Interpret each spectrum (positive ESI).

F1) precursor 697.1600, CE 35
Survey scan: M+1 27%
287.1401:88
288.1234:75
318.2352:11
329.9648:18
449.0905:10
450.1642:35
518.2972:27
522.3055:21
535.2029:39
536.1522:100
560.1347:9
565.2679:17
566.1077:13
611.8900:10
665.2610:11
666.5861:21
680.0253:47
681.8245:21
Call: Formula candidates: C24H34N4O18P+ (58% of fragment height). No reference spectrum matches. Observed at 39.3 min.

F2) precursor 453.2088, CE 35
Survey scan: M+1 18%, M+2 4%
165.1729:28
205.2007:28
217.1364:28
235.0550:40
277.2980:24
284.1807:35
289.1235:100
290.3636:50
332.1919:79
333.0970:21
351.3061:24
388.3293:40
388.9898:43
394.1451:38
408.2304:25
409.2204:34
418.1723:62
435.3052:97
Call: Neutral losses: H2O + NH3 to 418.1723, CO2 to 409.2204. Formula: undetermined. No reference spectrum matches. Observed at 39.3 min.

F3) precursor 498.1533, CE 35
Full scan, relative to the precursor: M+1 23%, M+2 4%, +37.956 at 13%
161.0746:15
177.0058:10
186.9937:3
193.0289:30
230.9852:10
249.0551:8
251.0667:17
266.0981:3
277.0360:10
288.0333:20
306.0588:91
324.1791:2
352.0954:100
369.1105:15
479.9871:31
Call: Neutral losses: C5H7NO3 to 369.1105, C6H10O4 to 352.0954. Formula: undetermined. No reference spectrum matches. Observed at 39.3 min.

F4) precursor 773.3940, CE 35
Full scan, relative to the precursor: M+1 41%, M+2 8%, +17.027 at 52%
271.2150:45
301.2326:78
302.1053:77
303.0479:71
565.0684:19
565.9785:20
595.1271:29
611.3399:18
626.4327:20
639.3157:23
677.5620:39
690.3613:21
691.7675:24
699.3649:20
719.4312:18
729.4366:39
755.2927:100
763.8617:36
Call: Ion formula probably C38H61O16+. This scan alone may not settle the call. Much of the strong signal is not assigned to this ion. Observed at 39.5 min.

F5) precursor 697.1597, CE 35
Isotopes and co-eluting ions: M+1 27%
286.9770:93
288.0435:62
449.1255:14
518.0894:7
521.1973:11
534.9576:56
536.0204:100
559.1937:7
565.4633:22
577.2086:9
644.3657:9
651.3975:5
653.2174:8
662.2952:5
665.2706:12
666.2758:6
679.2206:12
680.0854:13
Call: Formula candidates: C41H27F2N2O5S+ (54% of fragment height). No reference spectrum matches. Observed at 39.3 min.

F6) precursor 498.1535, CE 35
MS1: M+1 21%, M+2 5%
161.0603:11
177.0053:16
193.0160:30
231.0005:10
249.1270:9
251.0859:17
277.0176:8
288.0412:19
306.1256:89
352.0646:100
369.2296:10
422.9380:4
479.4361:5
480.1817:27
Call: Formula candidates: C21H28N3O9S+ (79% of fragment height). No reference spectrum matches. Observed at 39.3 min.

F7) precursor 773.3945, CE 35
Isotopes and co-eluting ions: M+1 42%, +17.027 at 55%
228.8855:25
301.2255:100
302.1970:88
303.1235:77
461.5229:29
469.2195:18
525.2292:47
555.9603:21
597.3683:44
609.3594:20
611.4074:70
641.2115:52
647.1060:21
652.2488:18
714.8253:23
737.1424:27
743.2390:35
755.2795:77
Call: Ion formula probably C38H61O16+. This scan alone may not settle the call. Much of the strong signal is not assigned to this ion. Observed at 39.5 min.

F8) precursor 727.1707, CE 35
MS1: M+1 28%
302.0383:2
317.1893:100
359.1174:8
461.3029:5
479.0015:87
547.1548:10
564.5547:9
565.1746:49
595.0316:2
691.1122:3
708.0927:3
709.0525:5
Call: Formula candidates: C25H36N4O19P+ (70% of fragment height). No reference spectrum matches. Observed at 39.6 min.

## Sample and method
Listed for the study as a whole: Petroselinum crispum, blank sample
Mass spectrometer: LTQ-FT (Thermo Fisher Scientific)
Run details: treatment: greenhouse grown; organism: Petroselinum crispum; tissue: shoot; cultivar: Paramount
Project: LC-MS analysis of parsley
